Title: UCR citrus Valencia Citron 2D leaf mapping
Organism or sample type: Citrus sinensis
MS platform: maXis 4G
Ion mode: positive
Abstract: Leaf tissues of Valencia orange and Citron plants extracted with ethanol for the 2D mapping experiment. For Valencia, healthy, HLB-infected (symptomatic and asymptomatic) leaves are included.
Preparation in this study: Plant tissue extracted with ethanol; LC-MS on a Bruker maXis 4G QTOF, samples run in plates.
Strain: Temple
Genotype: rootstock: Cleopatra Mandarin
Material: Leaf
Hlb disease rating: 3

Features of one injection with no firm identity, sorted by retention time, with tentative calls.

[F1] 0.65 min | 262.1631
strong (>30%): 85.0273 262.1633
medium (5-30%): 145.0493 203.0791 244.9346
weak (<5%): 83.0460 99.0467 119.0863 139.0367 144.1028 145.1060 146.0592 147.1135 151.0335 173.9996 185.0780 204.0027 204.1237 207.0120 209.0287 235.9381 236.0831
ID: Composition C12H24NO5+; not identified further. Class: Fatty Acyls. A better scan would help confirm this.
Assigned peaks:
  m/z 85.0273 C4H5O2+
  m/z 139.0367 C7H7O3+
  m/z 145.0493 C6H9O4+
  m/z 146.0592 C9H8NO+
  m/z 185.0780 C9H13O4+
  m/z 262.1633 C12H24NO5+ precursor

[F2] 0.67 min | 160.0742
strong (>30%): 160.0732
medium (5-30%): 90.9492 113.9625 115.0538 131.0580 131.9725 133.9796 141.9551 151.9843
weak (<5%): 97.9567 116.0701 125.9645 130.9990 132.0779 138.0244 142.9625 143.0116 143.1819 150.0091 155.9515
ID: Mass differences fit CO to 132.0779. Small ions: 115.0538 C9H7+. No formula scored well. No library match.

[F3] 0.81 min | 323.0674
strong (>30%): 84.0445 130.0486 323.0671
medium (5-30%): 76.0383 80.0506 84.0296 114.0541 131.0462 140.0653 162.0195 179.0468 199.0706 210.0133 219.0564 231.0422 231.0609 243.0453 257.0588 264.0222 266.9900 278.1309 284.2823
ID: Small ions: 114.0541 C5H8NO2+, 84.0445 C4H6NO+, 76.0383 C2H6NO2+. No formula scored well. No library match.
